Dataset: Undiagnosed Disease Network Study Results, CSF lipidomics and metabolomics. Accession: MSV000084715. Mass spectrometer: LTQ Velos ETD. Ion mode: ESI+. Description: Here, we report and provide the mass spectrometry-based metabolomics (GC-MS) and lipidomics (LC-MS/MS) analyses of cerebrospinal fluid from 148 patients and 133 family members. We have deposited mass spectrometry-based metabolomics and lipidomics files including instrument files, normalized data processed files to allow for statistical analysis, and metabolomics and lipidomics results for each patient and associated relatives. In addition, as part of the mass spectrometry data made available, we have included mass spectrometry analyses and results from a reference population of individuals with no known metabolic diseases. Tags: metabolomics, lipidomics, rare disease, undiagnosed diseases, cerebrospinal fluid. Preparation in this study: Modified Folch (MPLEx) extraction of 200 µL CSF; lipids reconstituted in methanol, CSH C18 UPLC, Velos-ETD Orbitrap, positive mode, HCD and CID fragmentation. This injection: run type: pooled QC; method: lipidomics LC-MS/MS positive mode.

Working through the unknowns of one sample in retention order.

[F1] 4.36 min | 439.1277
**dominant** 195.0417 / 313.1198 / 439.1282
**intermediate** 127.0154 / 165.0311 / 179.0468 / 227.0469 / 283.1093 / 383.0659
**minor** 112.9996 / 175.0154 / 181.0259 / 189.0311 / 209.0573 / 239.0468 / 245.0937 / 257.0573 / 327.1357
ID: Tentative formulas, best first: C17H29O9P2+ 0.24.

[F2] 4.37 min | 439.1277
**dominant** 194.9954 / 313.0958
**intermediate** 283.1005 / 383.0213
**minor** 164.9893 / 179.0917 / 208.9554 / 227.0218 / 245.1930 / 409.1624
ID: Tentative formulas, best first: C18H23N4O7S+ 0.30.

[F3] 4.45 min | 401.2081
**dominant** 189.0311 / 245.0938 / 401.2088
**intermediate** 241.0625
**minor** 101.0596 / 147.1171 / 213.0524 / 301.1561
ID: Tentative formulas, best first: C20H34O6P+ 0.45. Low-mass fragments fit 101.0596 C5H9O2+.

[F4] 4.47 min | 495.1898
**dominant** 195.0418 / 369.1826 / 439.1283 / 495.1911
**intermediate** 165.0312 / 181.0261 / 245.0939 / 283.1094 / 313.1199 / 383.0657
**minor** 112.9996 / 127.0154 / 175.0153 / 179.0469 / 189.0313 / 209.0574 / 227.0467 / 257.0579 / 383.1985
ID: Tentative formulas, best first: C21H37O9P2+ 0.87. The first would be C21H36O9P2 as [M+H]+. If C21H37O9P2+: assigned ions: 439.1283 C17H29O9P2+, 383.0657 C13H21O9P2+, 369.1826 C19H30O5P+, 313.1199 C15H22O5P+, 283.1094 C14H20O4P+, 245.0939 C11H18O4P+, 195.0418 C6H12O5P+, 181.0261 C5H10O5P+, 179.0469 C6H12O4P+, 165.0312 C5H10O4P+. Neutral losses: C4H8 to 439.1283.

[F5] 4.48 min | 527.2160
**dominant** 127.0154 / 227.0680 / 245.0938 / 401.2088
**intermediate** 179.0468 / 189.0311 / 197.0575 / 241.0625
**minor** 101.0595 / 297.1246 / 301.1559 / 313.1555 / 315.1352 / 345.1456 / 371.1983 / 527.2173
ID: Ion C22H41O10P2+, likely [M+H]+ of C22H40O10P2; structure open.
Peaks:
m/z 527.2173 C22H41O10P2+ precursor
m/z 401.2088 C20H34O6P+
m/z 245.0938 C11H18O4P+
m/z 241.0625 C11H14O4P+
m/z 227.0680 C7H16O6P+
m/z 197.0575 C6H14O5P+
m/z 189.0311 C7H10O4P+
m/z 179.0468 C6H12O4P+
m/z 127.0154 C2H8O4P+
m/z 101.0595 C5H9O2+
Possible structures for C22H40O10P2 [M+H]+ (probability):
14% COP(=O)(OC)OCC(CO)(CO)COP(=O)(OC)Oc1ccc(C(C)(C)C)cc1C(C)(C)C (in silico)
86% other

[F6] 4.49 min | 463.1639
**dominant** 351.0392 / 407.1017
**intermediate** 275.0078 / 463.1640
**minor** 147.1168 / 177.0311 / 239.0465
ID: Tentative formulas, best first: C20H33O8P2+ 0.19. Neutral losses: C4H8 to 407.1017.

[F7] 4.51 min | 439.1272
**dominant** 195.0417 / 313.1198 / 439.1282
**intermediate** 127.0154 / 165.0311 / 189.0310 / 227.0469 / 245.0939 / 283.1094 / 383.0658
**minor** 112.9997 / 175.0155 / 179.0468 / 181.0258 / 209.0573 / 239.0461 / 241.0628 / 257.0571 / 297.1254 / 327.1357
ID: Tentative formulas, best first: C17H29O9P2+ 0.55; C22H25NaO6P+ 0.28. The first would be C17H28O9P2 as [M+H]+. If C17H29O9P2+: peaks explained: 383.0658 C13H21O9P2+, 313.1198 C15H22O5P+, 283.1094 C14H20O4P+, 245.0939 C11H18O4P+, 227.0469 C10H12O4P+, 195.0417 C6H12O5P+, 189.0310 C7H10O4P+, 179.0468 C6H12O4P+, 165.0311 C5H10O4P+, 127.0154 C2H8O4P+.

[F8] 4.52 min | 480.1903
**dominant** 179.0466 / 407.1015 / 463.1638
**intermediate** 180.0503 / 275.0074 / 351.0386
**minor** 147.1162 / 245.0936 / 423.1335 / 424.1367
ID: Neutral losses: NH3 to 463.1638.

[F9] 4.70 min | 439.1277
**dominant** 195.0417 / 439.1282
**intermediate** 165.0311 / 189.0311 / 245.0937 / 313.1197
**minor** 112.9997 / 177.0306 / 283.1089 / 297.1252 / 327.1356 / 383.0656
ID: Tentative formulas, best first: C17H29O9P2+ 0.18.

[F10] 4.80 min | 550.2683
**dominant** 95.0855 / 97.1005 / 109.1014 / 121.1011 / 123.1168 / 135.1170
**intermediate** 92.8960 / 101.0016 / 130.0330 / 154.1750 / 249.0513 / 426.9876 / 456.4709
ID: Low-mass fragments fit 135.1170 C10H15+, 123.1168 C9H15+, 121.1011 C9H13+, 109.1014 C8H13+, 95.0855 C7H11+.

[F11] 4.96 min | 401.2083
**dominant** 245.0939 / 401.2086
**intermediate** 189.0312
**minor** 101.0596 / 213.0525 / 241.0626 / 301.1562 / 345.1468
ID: Tentative formulas, best first: C20H34O6P+ 0.21. Low-mass fragments fit 101.0596 C5H9O2+.

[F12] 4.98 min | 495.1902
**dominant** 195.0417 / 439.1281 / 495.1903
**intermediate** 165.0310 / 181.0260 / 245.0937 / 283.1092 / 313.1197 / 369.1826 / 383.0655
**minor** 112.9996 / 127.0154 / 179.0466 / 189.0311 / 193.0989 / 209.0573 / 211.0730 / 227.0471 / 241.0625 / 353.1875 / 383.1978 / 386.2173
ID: Tentative formulas, best first: C21H37O9P2+ 0.58. The first would be C21H36O9P2 as [M+H]+. If C21H37O9P2+: fragment formulas: 439.1281 C17H29O9P2+, 383.0655 C13H21O9P2+, 369.1826 C19H30O5P+, 313.1197 C15H22O5P+, 283.1092 C14H20O4P+, 245.0937 C11H18O4P+, 195.0417 C6H12O5P+, 189.0311 C7H10O4P+, 181.0260 C5H10O5P+, 165.0310 C5H10O4P+. Neutral losses: C4H8 to 439.1281.

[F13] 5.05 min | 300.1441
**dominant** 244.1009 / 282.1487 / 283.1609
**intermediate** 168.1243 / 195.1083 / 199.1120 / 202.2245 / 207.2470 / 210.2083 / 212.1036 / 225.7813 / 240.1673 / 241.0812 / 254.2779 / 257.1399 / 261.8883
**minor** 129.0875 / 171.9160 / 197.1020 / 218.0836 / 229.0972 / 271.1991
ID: Neutral losses: HNCO to 257.1399. Low-mass fragments fit 168.1243 C7H14N5+.

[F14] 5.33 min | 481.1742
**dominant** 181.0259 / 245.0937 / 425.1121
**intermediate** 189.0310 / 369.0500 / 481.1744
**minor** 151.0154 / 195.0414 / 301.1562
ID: Tentative formulas, best first: C20H35O9P2+ 0.49; C25H31NaO6P+ 0.17. Neutral losses: C4H8 to 425.1121.

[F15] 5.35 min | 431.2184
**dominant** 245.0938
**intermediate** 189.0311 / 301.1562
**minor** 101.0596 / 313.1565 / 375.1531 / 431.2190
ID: Tentative formulas, best first: C21H36O7P+ 0.67; C26H32NaO4+ 0.11. If C21H36O7P+: peaks explained: 301.1562 C15H26O4P+, 245.0938 C11H18O4P+, 189.0311 C7H10O4P+.

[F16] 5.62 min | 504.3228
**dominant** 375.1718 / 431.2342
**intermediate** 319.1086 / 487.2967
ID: Ion formula probably C29H47NO4P+.
Peaks:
m/z 487.2967 C29H44O4P+ (loss of NH3)
m/z 431.2342 C25H36O4P+ (loss of C4H11N)
m/z 375.1718 C21H28O4P+
m/z 319.1086 C17H20O4P+
Possible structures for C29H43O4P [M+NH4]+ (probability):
47% CC(C)(C)c1cc2c(c(C(C)(C)C)c1)OP(=O)(O)Oc1c(cc(C(C)(C)C)cc1C(C)(C)C)C2
53% other

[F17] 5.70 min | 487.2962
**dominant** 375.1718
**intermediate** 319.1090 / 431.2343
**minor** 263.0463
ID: Tentatively CC(C)(C)c1cc2c(c(C(C)(C)C)c1)OP(=O)(O)Oc1c(cc(C(C)(C)C)cc1C(C)(C)C)C2 (C29H43O4P, [M+H]+). Likely class: Organic phosphoric acids and derivatives.
Peaks:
m/z 431.2343 C25H36O4P+ (loss of C4H8)
m/z 375.1718 C21H28O4P+
m/z 319.1090 C17H20O4P+
Possible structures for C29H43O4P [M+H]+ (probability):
54% CC(C)(C)c1cc2c(c(C(C)(C)C)c1)OP(=O)(O)Oc1c(cc(C(C)(C)C)cc1C(C)(C)C)C2
4% CC(C)(C)c1ccc2c(C(C)(C)C)c1Cc1c(C(C)(C)C)ccc(c1C(C)(C)C)OP(=O)(O)O2
4% COP1(=O)Oc2c(cc(C(C)(C)C)cc2C(C)(C)C)-c2cc(C(C)(C)C)cc(C(C)(C)C)c2O1
4% CC(C)(C)c1cc2c(c(C(C)(C)C)c1)Cc1c(cc(C(C)(C)C)cc1C(C)(C)C)OP(=O)(O)O2
34% other

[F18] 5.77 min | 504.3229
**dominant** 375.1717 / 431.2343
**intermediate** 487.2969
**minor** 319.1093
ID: Ion formula probably C29H47NO4P+.
Peaks:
m/z 487.2969 C29H44O4P+ (loss of NH3)
m/z 431.2343 C25H36O4P+ (loss of C4H11N)
m/z 375.1717 C21H28O4P+
m/z 319.1093 C17H20O4P+
Possible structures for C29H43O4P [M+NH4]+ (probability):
47% CC(C)(C)c1cc2c(c(C(C)(C)C)c1)OP(=O)(O)Oc1c(cc(C(C)(C)C)cc1C(C)(C)C)C2
53% other

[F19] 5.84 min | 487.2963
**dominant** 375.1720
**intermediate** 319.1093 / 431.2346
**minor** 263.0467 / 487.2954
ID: Tentatively CC(C)(C)c1cc2c(c(C(C)(C)C)c1)OP(=O)(O)Oc1c(cc(C(C)(C)C)cc1C(C)(C)C)C2 (C29H43O4P, [M+H]+).
Peaks:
m/z 487.2954 C29H44O4P+ precursor
m/z 431.2346 C25H36O4P+ (loss of C4H8)
m/z 375.1720 C21H28O4P+
m/z 319.1093 C17H20O4P+
Possible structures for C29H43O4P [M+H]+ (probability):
54% CC(C)(C)c1cc2c(c(C(C)(C)C)c1)OP(=O)(O)Oc1c(cc(C(C)(C)C)cc1C(C)(C)C)C2
4% CC(C)(C)c1ccc2c(C(C)(C)C)c1Cc1c(C(C)(C)C)ccc(c1C(C)(C)C)OP(=O)(O)O2
4% COP1(=O)Oc2c(cc(C(C)(C)C)cc2C(C)(C)C)-c2cc(C(C)(C)C)cc(C(C)(C)C)c2O1
4% CC(C)(C)c1cc2c(c(C(C)(C)C)c1)Cc1c(cc(C(C)(C)C)cc1C(C)(C)C)OP(=O)(O)O2
34% other

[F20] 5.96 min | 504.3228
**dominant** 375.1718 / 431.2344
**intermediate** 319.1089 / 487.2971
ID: Ion formula probably C29H47NO4P+.
Peaks:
m/z 487.2971 C29H44O4P+ (loss of NH3)
m/z 431.2344 C25H36O4P+ (loss of C4H11N)
m/z 375.1718 C21H28O4P+
m/z 319.1089 C17H20O4P+
Possible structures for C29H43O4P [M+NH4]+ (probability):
47% CC(C)(C)c1cc2c(c(C(C)(C)C)c1)OP(=O)(O)Oc1c(cc(C(C)(C)C)cc1C(C)(C)C)C2
53% other

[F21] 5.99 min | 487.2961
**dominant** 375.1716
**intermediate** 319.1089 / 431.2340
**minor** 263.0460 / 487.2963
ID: Tentatively CC(C)(C)c1cc2c(c(C(C)(C)C)c1)OP(=O)(O)Oc1c(cc(C(C)(C)C)cc1C(C)(C)C)C2 (C29H43O4P, [M+H]+). Likely class: Organic phosphoric acids and derivatives.
Peaks:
m/z 487.2963 C29H44O4P+ precursor
m/z 431.2340 C25H36O4P+ (loss of C4H8)
m/z 375.1716 C21H28O4P+
m/z 319.1089 C17H20O4P+
Possible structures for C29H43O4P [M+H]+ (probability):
54% CC(C)(C)c1cc2c(c(C(C)(C)C)c1)OP(=O)(O)Oc1c(cc(C(C)(C)C)cc1C(C)(C)C)C2
4% CC(C)(C)c1ccc2c(C(C)(C)C)c1Cc1c(C(C)(C)C)ccc(c1C(C)(C)C)OP(=O)(O)O2
4% COP1(=O)Oc2c(cc(C(C)(C)C)cc2C(C)(C)C)-c2cc(C(C)(C)C)cc(C(C)(C)C)c2O1
4% CC(C)(C)c1cc2c(c(C(C)(C)C)c1)Cc1c(cc(C(C)(C)C)cc1C(C)(C)C)OP(=O)(O)O2
34% other

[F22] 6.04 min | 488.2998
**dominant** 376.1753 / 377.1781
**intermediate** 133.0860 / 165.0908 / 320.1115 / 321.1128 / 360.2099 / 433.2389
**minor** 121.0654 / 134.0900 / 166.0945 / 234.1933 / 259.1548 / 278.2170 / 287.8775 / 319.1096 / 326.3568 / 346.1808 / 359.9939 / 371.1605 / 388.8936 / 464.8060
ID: Ion formula probably C29H44O4P+. The selected precursor is its M+1 isotope peak.
